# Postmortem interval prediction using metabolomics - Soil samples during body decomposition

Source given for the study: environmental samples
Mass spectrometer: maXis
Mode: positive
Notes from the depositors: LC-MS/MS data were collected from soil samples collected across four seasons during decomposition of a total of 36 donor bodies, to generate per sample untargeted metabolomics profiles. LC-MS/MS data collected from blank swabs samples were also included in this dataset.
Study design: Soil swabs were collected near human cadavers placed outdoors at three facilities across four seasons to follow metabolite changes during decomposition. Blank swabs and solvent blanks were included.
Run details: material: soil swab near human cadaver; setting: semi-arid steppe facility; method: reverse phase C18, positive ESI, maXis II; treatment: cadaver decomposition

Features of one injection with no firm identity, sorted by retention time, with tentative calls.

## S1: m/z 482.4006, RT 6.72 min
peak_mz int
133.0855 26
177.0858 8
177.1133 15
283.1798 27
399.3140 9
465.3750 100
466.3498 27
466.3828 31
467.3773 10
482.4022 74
Likely formula C25H52O7 ([M+NH4]+, ion C25H56NO7+). Class: Organooxygen compounds. This scan alone may not settle the call. Confidence 0.84.
Annotated peaks: 465.3750: C25H53O7+ (loss of NH3); 482.4022: C25H56NO7+ precursor
Structure candidates for C25H52O7 [M+NH4]+, most likely first: CCCCCCCCCCCCCOCCOCCOCCOCCOCCOCCO, p=0.27; CC(C)CCCCCCCCCCOCCOCCOCCOCCOCCOCCO, p=0.12; something else, p=0.61

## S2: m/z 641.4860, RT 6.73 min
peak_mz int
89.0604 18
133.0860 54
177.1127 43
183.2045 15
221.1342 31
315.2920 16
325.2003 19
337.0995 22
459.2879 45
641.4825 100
Ion formula probably C33H69O11+. This scan alone may not settle the call.

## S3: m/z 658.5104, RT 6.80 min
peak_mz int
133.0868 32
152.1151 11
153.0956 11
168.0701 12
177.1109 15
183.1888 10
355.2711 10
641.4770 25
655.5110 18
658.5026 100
Ion formula probably C33H72NO11+. This scan alone may not settle the call.

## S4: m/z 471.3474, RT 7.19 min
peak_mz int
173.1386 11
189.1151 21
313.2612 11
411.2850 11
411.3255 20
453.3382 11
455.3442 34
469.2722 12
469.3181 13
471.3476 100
Ion formula probably C30H47O4+. This scan alone may not settle the call.

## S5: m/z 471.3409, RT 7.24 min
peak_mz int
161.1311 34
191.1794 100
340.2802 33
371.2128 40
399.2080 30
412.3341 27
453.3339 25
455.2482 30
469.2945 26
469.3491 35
Precursor loses H2O to 453.3339. No confident formula. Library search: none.

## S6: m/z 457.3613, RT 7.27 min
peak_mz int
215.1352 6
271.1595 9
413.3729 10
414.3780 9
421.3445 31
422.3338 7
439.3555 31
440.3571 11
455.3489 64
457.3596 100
Precursor loses H2O to 439.3555, 2 H2O to 421.3445, CO2 to 413.3729. Formula candidates: C25H49N2O5+ 0.19. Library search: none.

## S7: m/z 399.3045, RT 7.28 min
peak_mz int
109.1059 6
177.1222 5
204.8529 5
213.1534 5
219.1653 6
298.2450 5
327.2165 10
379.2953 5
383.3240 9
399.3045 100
No confident formula. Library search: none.

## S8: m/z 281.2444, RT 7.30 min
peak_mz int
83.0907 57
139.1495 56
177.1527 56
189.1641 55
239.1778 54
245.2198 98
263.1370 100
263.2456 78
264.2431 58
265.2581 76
Ion formula probably C18H33O2+. This scan alone may not settle the call. Some main peaks are unassigned, so the spectrum may be mixed.

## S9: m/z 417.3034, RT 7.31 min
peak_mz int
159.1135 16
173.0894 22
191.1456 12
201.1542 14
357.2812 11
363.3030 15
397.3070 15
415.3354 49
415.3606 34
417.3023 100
Precursor loses C2H4O2 to 357.2812. No confident formula. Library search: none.

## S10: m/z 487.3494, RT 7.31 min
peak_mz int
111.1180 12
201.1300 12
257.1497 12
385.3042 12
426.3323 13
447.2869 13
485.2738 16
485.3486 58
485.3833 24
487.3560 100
Low-mass fragments fit 111.1180 C8H15+. No confident formula. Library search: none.

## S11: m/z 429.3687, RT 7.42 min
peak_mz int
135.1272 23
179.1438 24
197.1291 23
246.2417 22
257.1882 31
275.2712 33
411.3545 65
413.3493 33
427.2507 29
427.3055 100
Ion formula probably C29H49O2+. This scan alone may not settle the call. Some main peaks are unassigned, so the spectrum may be mixed.

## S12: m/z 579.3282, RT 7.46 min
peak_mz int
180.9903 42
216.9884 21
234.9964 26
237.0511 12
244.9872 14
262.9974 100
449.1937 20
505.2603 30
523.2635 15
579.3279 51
Likely formula C28H51O10P ([M+H]+, ion C28H52O10P+). This scan alone may not settle the call. Confidence 0.71.
Annotated peaks: 180.9903: C4H6O6P+; 216.9884: C7H6O6P+; 237.0511: C8H14O6P+; 244.9872: C8H6O7P+; 449.1937: C20H34O9P+ (loss of C8H18O); 505.2603: C24H42O9P+ (loss of C4H10O); 523.2635: C24H44O10P+ (loss of C4H8); 579.3279: C28H52O10P+ precursor
Structure candidates for C28H51O10P [M+H]+, most likely first: CCCCOC(=O)CC(C(=O)OCCCC)P(=O)(OCCCC)C(CC(=O)OCCCC)C(=O)OCCCC (in silico), p=0.13; something else, p=0.87

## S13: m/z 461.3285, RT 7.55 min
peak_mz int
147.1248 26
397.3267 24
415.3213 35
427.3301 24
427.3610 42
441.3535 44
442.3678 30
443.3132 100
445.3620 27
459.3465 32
Precursor loses CH2O2 to 415.3213. Low-mass fragments fit 147.1248 C5H15N4O+. No confident formula. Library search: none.

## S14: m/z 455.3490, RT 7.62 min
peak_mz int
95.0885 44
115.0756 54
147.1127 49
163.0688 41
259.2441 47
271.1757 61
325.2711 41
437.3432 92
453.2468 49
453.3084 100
Ion formula probably C30H47O3+.

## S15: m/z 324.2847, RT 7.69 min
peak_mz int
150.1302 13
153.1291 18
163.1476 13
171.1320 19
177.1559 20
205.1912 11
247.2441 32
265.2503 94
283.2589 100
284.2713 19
Ion formula probably C20H38NO2+. This scan alone may not settle the call.

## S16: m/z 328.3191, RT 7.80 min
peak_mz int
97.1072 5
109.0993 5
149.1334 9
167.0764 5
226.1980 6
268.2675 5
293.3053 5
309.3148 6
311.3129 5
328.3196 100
The ion is C20H42NO2+.

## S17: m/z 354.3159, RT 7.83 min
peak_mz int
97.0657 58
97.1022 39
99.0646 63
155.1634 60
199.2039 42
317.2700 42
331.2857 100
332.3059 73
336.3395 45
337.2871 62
Low-mass fragments fit 99.0646 C3H7N4+, 97.1022 C7H13+. No confident formula. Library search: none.

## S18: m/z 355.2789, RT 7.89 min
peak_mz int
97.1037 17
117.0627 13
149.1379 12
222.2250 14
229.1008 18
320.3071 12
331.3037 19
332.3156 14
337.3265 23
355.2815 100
Ion formula probably C21H39O4+. This scan alone may not settle the call.

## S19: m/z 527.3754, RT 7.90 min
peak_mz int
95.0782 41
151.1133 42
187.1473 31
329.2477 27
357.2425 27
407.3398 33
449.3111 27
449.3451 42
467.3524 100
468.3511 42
Ion formula probably C33H51O5+. This scan alone may not settle the call. Some main peaks are unassigned, so the spectrum may be mixed.

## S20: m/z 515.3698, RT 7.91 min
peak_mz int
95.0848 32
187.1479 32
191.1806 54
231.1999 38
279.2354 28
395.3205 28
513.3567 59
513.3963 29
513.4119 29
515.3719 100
No confident formula. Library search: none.

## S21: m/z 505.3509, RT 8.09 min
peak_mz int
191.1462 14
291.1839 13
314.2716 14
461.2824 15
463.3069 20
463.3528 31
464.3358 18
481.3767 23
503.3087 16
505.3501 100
Precursor loses C3H6 to 463.3069. No confident formula. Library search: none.

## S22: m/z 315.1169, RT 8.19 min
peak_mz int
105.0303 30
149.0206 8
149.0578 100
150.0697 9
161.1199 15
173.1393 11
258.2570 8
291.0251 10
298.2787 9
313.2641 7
Likely formula C16H20O5 ([M+Na]+, ion C16H20NaO5+). This scan alone may not settle the call. Confidence 0.77.
Annotated peaks: 105.0303: C5H6NaO+; 149.0206: C6H6NaO3+ (loss of C10H14O2)
Structure candidates for C16H20O5 [M+Na]+, most likely first: 2-[2-(2-prop-2-ynoxyethoxy)ethoxy]ethyl benzoate, C#CCOCCOCCOCCOC(=O)c1ccccc1, p=0.33; something else, p=0.67

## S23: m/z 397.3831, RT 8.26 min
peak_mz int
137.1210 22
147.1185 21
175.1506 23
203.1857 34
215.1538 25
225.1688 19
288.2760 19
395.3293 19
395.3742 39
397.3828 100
No confident formula. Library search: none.

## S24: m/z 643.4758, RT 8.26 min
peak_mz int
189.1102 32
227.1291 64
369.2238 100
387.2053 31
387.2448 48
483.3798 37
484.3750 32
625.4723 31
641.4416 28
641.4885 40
Precursor loses H2O to 625.4723. No confident formula. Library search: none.

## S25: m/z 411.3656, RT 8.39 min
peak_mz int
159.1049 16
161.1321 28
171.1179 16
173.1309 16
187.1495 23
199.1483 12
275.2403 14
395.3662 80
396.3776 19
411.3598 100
Formula candidates: C29H47O+ 0.12. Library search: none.

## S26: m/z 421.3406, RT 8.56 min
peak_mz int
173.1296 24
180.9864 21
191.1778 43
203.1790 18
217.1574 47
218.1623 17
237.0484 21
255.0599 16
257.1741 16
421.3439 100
Formula candidates: C25H45N2O3+ 0.24. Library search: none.

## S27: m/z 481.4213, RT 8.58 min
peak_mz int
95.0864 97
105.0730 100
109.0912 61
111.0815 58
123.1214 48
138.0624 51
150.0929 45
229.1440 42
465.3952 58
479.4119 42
Low-mass fragments fit 95.0864 C7H11+. No confident formula. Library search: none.

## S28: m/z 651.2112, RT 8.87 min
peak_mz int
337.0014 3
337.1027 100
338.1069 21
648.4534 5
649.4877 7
Ion formula probably C36H36NaO10+. This scan alone may not settle the call. Confidence 0.88.

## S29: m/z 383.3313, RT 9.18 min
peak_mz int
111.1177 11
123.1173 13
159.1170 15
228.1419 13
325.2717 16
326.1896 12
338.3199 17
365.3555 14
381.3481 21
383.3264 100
Low-mass fragments fit 123.1173 C9H15+, 111.1177 C8H15+. No confident formula. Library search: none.

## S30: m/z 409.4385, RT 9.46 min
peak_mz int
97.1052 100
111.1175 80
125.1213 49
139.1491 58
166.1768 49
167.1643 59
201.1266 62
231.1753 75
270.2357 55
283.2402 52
Ion formula probably C28H57O+. Some main peaks are unassigned, so the spectrum may be mixed.

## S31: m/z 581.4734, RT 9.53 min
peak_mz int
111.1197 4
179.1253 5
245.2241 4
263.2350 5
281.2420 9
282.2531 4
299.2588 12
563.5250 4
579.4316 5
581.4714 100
No confident formula. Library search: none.
